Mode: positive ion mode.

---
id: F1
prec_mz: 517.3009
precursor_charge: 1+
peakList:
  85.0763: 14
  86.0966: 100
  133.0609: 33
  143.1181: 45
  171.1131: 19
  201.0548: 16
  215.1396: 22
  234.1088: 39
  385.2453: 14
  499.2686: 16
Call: Small ions: 171.1131 C8H15N2O2+, 143.1181 C7H15N2O+, 86.0966 C5H12N+, 85.0763 C4H9N2+. It comes off at 7.8 min.

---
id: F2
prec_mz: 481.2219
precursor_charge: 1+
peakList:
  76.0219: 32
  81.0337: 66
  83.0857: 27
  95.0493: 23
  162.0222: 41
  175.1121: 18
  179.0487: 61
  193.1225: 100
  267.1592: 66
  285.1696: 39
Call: Candidate ion formulas, none certain: C20H37N2O9S+ 0.72. Under C20H37N2O9S+: main product ions: 285.1696 C15H25O5+, 267.1592 C15H23O4+, 193.1225 C12H17O2+, 175.1121 C12H15O+, 162.0222 C5H8NO3S+, 95.0493 C6H7O+, 83.0857 C6H11+, 81.0337 C5H5O+, 76.0219 C2H6NS+. It comes off at 8.0 min.

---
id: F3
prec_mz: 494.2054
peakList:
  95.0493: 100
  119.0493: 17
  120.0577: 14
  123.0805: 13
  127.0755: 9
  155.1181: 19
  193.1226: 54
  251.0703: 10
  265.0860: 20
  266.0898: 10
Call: Candidate ion formulas, none certain: C23H33N3O7P+ 0.28. Small ions: 155.1181 C8H15N2O+, 127.0755 C7H11O2+, 123.0805 C8H11O+, 95.0493 C6H7O+. It comes off at 8.0 min.

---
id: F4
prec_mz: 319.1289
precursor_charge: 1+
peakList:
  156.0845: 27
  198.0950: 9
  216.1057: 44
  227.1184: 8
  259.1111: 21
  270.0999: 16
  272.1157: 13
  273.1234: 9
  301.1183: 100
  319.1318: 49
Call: Tentative composition C16H19N2O5+. It comes off at 8.1 min.
Peak formulas, by exact mass: m/z 227.1184 C14H15N2O+ loss of C2H4O4 | m/z 270.0999 C15H14N2O3+• | m/z 272.1157 C15H16N2O3+• | m/z 273.1234 C15H17N2O3+ loss of CH2O2 | m/z 301.1183 C16H17N2O4+ loss of H2O | m/z 319.1318 C16H19N2O5+ (precursor)

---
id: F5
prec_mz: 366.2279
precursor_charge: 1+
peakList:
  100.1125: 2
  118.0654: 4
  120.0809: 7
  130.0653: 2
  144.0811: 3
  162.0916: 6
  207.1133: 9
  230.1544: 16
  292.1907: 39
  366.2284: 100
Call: C20H32NO5+; most likely C20H31NO5 as [M+H]+. No structure assigned. It comes off at 8.2 min.
Peak formulas, by exact mass: m/z 100.1125 C6H14N+ | m/z 118.0654 C8H8N+ | m/z 120.0809 C8H10N+ | m/z 130.0653 C9H8N+ | m/z 144.0811 C10H10N+ | m/z 162.0916 C10H12NO+ | m/z 230.1544 C15H20NO+ | m/z 292.1907 C17H26NO3+ loss of C3H6O2 | m/z 366.2284 C20H32NO5+ (precursor)

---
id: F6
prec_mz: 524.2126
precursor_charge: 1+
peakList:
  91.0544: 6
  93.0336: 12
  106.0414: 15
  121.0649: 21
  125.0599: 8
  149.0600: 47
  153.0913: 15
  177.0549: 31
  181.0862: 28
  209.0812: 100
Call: C25H34NO11+; most likely C25H30O11 as [M+NH4]+. No structure assigned. It comes off at 8.4 min.
Peak formulas, by exact mass: m/z 91.0544 C7H7+ | m/z 93.0336 C6H5O+ | m/z 106.0414 C7H6O+• | m/z 121.0649 C8H9O+ | m/z 125.0599 C7H9O2+ | m/z 149.0600 C9H9O2+ | m/z 153.0913 C9H13O2+ | m/z 177.0549 C10H9O3+ | m/z 181.0862 C10H13O3+ | m/z 209.0812 C11H13O4+

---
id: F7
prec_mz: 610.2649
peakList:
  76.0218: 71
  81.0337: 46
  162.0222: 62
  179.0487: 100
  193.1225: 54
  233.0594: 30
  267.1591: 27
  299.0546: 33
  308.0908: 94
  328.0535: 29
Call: Small ions: 81.0337 C5H5O+. It comes off at 8.4 min.

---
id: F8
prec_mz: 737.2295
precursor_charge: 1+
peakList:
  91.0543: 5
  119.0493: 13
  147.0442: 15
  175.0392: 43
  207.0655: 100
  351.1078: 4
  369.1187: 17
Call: [M+H-H2O]+ of C34H42O19; probably 3',6-Disinapoylsucrose, COc1cc(C=CC(=O)OCC2OC(OC3(CO)OC(CO)C(O)C3OC(=O)C=Cc3cc(OC)c(O)c(OC)c3)C(O)C(O)C2O)cc(OC)c1O or a near isomer. It comes off at 8.4 min.
Peak formulas, by exact mass: m/z 91.0543 C7H7+ | m/z 119.0493 C8H7O+ | m/z 147.0442 C9H7O2+ | m/z 175.0392 C10H7O3+ | m/z 207.0655 C11H11O4+ | m/z 351.1078 C17H19O8+ | m/z 369.1187 C17H21O9+

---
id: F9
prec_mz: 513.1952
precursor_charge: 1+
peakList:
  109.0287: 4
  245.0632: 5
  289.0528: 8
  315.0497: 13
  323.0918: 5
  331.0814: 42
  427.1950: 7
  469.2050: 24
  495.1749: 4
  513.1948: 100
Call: Tentative composition C22H34NaO12+. It comes off at 8.5 min.

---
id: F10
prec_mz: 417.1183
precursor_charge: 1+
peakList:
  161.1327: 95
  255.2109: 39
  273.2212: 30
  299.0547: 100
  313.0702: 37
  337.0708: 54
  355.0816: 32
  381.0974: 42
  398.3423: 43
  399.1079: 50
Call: Precursor loses H2O to 399.1079, 2 H2O to 381.0974. Small ions: 161.1327 C12H17+. It comes off at 8.6 min.

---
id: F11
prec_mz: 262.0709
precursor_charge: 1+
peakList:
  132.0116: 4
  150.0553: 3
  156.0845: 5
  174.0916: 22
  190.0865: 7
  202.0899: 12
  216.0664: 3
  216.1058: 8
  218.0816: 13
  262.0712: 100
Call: C13H12NO5+; most likely C13H11NO5 as [M+H]+. No structure assigned. It comes off at 8.6 min.
Chance of each structure for C13H11NO5 [M+H]+: 6-methoxy-2-methylquinoline-3,4-dicarboxylic acid, COc1ccc2nc(C)c(C(=O)O)c(C(=O)O)c2c1 0.38 | something else 0.62
Peak formulas, by exact mass: m/z 150.0553 C8H8NO2+ | m/z 174.0916 C11H12NO+ loss of C2O4 | m/z 190.0865 C11H12NO2+ loss of C2O3 | m/z 216.0664 C12H10NO3+ loss of CH2O2 | m/z 218.0816 C12H12NO3+ loss of CO2 | m/z 262.0712 C13H12NO5+ (precursor)

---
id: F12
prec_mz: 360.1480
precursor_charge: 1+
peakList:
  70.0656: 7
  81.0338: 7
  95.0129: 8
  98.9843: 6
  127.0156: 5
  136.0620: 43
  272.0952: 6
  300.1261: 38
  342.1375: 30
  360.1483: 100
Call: Precursor loses H2O to 342.1375, C2H4O2 to 300.1261. Small ions: 136.0620 C5H6N5+, 95.0129 C5H3O2+, 81.0338 C5H5O+, 70.0656 C4H8N+. It comes off at 9.0 min.

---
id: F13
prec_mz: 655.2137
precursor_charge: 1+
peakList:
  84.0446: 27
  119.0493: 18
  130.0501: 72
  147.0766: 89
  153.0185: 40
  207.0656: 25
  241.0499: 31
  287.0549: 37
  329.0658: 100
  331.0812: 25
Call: Small ions: 147.0766 C5H11N2O3+, 130.0501 C5H8NO3+, 84.0446 C4H6NO+. It comes off at 9.1 min.

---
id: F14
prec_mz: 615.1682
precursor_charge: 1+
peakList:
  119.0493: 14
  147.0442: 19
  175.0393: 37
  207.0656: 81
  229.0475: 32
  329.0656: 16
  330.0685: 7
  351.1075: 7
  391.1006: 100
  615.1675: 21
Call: [M+Na]+ of C28H32O14; a weak lead is Disinapoyl Hexoside, COc1cc(C=CC(=O)OC2OC(CO)C(O)C(O)C2OC(=O)C=Cc2cc(OC)c(O)c(OC)c2)cc(OC)c1O or something close to it. It comes off at 9.1 min.
Chance of each structure for C28H32O14 [M+Na]+: Disinapoyl Hexoside, COc1cc(C=CC(=O)OC2OC(CO)C(O)C(O)C2OC(=O)C=Cc2cc(OC)c(O)c(OC)c2)cc(OC)c1O 0.65 | COc1cc(C=CC(=O)OC2OC(CO)C(O)C(OC(=O)C=Cc3cc(OC)c(O)c(OC)c3)C2O)cc(OC)c1O 0.13 | COc1cc(C=CC(=O)OCC2OC(OC(=O)C=Cc3cc(OC)c(O)c(OC)c3)C(O)C(O)C2O)cc(OC)c1O 0.04 | something else 0.18
Peak formulas, by exact mass: m/z 119.0493 C8H7O+ | m/z 147.0442 C9H7O2+ | m/z 175.0393 C10H7O3+ | m/z 207.0656 C11H11O4+ | m/z 229.0475 C11H10NaO4+ | m/z 329.0656 C17H13O7+ | m/z 351.1075 C17H19O8+ | m/z 391.1006 C17H20NaO9+ | m/z 615.1675 C28H32NaO14+ (precursor)

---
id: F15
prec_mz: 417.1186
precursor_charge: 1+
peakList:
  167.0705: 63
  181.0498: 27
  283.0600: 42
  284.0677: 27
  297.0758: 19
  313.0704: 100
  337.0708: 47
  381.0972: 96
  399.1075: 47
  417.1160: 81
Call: Candidate ion formulas, none certain: C21H21O9+ 0.86. Under C21H21O9+: assigned ions: 399.1075 C21H19O8+, 381.0972 C21H17O7+, 337.0708 C19H13O6+, 313.0704 C17H13O6+, 297.0758 C17H13O5+, 283.0600 C16H11O5+, 181.0498 C9H9O4+, 167.0705 C9H11O3+. Precursor loses H2O to 399.1075, 2 H2O to 381.0972. It comes off at 9.3 min.

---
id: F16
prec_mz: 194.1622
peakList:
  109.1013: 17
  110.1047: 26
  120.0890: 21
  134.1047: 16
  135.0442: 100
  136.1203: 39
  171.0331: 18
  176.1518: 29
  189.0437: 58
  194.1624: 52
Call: The ion is C13H21O+. The selected precursor is its M+1 isotope peak. It comes off at 9.6 min.

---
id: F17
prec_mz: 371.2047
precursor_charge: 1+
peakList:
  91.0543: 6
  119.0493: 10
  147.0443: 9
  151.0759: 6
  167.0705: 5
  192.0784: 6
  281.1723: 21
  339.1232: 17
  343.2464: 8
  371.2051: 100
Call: Small ions: 91.0543 C7H7+. It comes off at 9.7 min.

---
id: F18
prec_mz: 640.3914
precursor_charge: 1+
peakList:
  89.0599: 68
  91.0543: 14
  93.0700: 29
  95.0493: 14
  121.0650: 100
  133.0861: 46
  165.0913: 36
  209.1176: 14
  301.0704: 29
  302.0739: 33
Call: [M+NH4]+ of C30H54O13, probably OCCOCCOCCOCCOCCOCCOCCOCCOCCOCCOCCOCCOc1ccccc1. It comes off at 9.7 min.
Chance of each structure for C30H54O13 [M+NH4]+: OCCOCCOCCOCCOCCOCCOCCOCCOCCOCCOCCOCCOc1ccccc1 0.74 | something else 0.26
Peak formulas, by exact mass: m/z 89.0599 C4H9O2+ (*CCOCCO) | m/z 91.0543 C7H7+ | m/z 93.0700 C7H9+ | m/z 95.0493 C6H7O+ (*Oc1ccccc1) | m/z 121.0650 C8H9O+ (*CCOc1ccccc1) | m/z 133.0861 C6H13O3+ (*CCOCCOCCO) | m/z 165.0913 C10H13O2+ (*CCOCCOc1ccccc1) | m/z 209.1176 C12H17O3+ (*CCOCCOCCOc1ccccc1) | m/z 301.0704 C16H13O6+

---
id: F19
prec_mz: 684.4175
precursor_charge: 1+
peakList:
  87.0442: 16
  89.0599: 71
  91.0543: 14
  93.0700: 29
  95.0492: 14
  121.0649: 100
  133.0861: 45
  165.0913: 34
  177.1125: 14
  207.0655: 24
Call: Tentatively OCCOCCOCCOCCOCCOCCOCCOCCOCCOCCOCCOCCOCCOc1ccccc1 (C32H58O14, [M+NH4]+). It comes off at 9.7 min.
Chance of each structure for C32H58O14 [M+NH4]+: OCCOCCOCCOCCOCCOCCOCCOCCOCCOCCOCCOCCOCCOc1ccccc1 0.60 | something else 0.40
Peak formulas, by exact mass: m/z 87.0442 C4H7O2+ | m/z 89.0599 C4H9O2+ | m/z 91.0543 C7H7+ | m/z 93.0700 C7H9+ | m/z 95.0492 C6H7O+ | m/z 121.0649 C8H9O+ | m/z 133.0861 C6H13O3+ | m/z 165.0913 C10H13O2+ | m/z 177.1125 C8H17O4+ | m/z 207.0655 C11H11O4+

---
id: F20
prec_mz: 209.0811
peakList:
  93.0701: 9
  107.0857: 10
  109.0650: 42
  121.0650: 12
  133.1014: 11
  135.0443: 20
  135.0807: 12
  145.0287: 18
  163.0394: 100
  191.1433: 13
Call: [M+H]+ of C11H12O4; a weak lead is Ethyl caffeate, CCOC(=O)C=Cc1ccc(O)c(O)c1 or something close to it. It comes off at 9.7 min.
Chance of each structure for C11H12O4 [M+H]+: Ethyl caffeate, CCOC(=O)C=Cc1ccc(O)c(O)c1 0.26 | something else 0.74
Peak formulas, by exact mass: m/z 93.0701 C7H9+ | m/z 107.0857 C8H11+ | m/z 109.0650 C7H9O+ | m/z 121.0650 C8H9O+ loss of C3H4O3 | m/z 135.0443 C8H7O2+ loss of C3H6O2 | m/z 135.0807 C9H11O+ loss of C2H2O3 | m/z 145.0287 C9H5O2+ loss of C2H8O2 | m/z 163.0394 C9H7O3+ loss of C2H6O

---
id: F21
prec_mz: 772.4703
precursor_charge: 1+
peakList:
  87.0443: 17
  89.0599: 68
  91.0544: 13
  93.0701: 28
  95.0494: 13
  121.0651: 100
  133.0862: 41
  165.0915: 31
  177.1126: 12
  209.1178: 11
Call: [M+NH4]+ of C36H66O16, probably OCCOCCOCCOCCOCCOCCOCCOCCOCCOCCOCCOCCOCCOCCOCCOc1ccccc1. Class: Phenol ethers. It comes off at 9.7 min.
Chance of each structure for C36H66O16 [M+NH4]+: OCCOCCOCCOCCOCCOCCOCCOCCOCCOCCOCCOCCOCCOCCOCCOc1ccccc1 0.72 | something else 0.28
Peak formulas, by exact mass: m/z 87.0443 C4H7O2+ | m/z 89.0599 C4H9O2+ (*CCOCCO) | m/z 91.0544 C7H7+ | m/z 93.0701 C7H9+ | m/z 95.0494 C6H7O+ (*Oc1ccccc1) | m/z 121.0651 C8H9O+ (*CCOc1ccccc1) | m/z 133.0862 C6H13O3+ (*CCOCCOCCO) | m/z 165.0915 C10H13O2+ (*CCOCCOc1ccccc1) | m/z 177.1126 C8H17O4+ (*CCOCCOCCOCCO) | m/z 209.1178 C12H17O3+ (*CCOCCOCCOc1ccccc1)

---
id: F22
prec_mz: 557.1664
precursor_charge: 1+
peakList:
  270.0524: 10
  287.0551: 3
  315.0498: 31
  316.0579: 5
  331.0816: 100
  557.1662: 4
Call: Candidate ion formulas, none certain: C28H29O12+ 0.89. Top candidate: [M+H]+ of C28H28O12. Under C28H29O12+: fragment formulas: 331.0816 C17H15O7+, 315.0498 C16H11O7+. It comes off at 9.8 min.

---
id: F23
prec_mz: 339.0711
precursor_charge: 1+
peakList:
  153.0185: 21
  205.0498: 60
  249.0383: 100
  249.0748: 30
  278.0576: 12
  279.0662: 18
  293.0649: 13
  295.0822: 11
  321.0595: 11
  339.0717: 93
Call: C15H15O9+; most likely C15H14O9 as [M+H]+. No structure assigned. It comes off at 9.8 min.

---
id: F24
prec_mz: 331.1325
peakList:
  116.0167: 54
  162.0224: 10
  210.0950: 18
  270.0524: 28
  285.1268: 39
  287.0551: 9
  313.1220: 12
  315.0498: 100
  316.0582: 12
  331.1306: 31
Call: Precursor loses H2O to 313.1220, CH2O2 to 285.1268. It comes off at 9.9 min.

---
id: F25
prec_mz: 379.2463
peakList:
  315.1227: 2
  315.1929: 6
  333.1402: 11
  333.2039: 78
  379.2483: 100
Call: Tentative composition C22H35O5+. A better scan would help confirm this. It comes off at 10.2 min.

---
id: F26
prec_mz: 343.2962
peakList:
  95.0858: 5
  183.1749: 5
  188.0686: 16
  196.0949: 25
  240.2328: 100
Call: The ion is C19H39N2O3+. It comes off at 10.3 min.
Chance of each structure: Lauramidopropyl betaine, CCCCCCCCCCCC(=O)NCCC[N+](C)(C)CC(=O)[O-] as [M+H]+ 0.30 | acetyloxy-[3-(dodecanoylamino)propyl]-dimethylazanium, CCCCCCCCCCCC(=O)NCCC[N+](C)(C)OC(C)=O as [M]+ 0.05 | something else 0.65
Peak formulas, by exact mass: m/z 95.0858 C7H11+ | m/z 183.1749 C12H23O+ | m/z 240.2328 C15H30NO+

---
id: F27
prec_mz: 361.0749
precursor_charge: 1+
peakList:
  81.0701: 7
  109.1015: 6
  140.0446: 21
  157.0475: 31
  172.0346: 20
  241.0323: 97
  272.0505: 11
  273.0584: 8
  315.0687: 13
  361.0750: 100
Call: Tentative composition C12H18NaO11+. It comes off at 10.5 min.
Peak formulas, by exact mass: m/z 81.0701 C6H9+ | m/z 109.1015 C8H13+ | m/z 157.0475 C5H10NaO4+ | m/z 241.0323 C8H10NaO7+ | m/z 273.0584 C9H14NaO8+ loss of C3H4O3 | m/z 315.0687 C11H16NaO9+ loss of CH2O2 | m/z 361.0750 C12H18NaO11+ (precursor)

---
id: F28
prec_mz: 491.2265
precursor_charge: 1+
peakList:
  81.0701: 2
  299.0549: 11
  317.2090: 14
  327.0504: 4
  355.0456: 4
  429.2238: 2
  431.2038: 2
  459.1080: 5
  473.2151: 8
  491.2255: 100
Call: Precursor loses H2O to 473.2151. Small ions: 81.0701 C6H9+. It comes off at 10.6 min.

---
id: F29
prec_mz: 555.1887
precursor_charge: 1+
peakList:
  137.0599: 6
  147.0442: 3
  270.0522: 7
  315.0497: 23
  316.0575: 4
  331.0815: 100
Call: Candidate ion formulas, none certain: C29H31O11+ 0.30. It comes off at 10.7 min.

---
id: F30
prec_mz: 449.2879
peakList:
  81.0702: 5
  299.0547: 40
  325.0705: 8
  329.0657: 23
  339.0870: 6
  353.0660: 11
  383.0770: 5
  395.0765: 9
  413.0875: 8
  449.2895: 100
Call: Small ions: 81.0702 C6H9+. It comes off at 10.9 min.

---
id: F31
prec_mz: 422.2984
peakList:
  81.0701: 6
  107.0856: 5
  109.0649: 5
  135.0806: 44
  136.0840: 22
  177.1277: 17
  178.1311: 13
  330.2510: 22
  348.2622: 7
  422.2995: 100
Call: Tentative composition C25H41O5+. The selected precursor is its M+1 isotope peak. It comes off at 10.9 min.

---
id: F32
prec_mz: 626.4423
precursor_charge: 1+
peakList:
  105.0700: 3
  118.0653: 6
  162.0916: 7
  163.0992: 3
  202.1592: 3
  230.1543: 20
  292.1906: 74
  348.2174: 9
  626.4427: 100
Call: Candidate ion formulas, none certain: C38H60NO6+ 0.84. Under C38H60NO6+: fragment formulas: 348.2174 C20H30NO4+, 292.1906 C17H26NO3+, 230.1543 C15H20NO+, 162.0916 C10H12NO+, 105.0700 C8H9+. It comes off at 10.9 min.

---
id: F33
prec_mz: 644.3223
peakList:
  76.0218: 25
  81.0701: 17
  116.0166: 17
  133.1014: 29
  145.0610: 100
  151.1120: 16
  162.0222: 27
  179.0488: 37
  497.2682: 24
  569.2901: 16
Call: Candidate ion formulas, none certain: C30H50N3O10S+ 0.17. Precursor loses C2H5NO2 to 569.2901. Small ions: 151.1120 C10H15O+, 145.0610 C5H9N2O3+, 133.1014 C10H13+, 81.0701 C6H9+. It comes off at 11.0 min.

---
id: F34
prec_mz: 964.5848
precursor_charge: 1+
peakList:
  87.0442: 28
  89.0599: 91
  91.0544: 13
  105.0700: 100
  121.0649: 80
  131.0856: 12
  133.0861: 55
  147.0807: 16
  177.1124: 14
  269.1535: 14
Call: Tentative composition C48H86NO18+. It comes off at 11.1 min.
Peak formulas, by exact mass: m/z 87.0442 C4H7O2+ | m/z 89.0599 C4H9O2+ | m/z 91.0544 C7H7+ | m/z 105.0700 C8H9+ | m/z 121.0649 C8H9O+ | m/z 131.0856 C10H11+ | m/z 133.0861 C6H13O3+ | m/z 147.0807 C10H11O+ | m/z 177.1124 C8H17O4+ | m/z 269.1535 C18H21O2+

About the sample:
Source given for the study: Solanum lycopersicum
Instrument: Q Exactive
This injection: material: soil; method: Scherzo column, positive ESI, Q Exactive; extract: methanol-water (1:1)
Project: Tomato Endophyte Positive Mode
Accession: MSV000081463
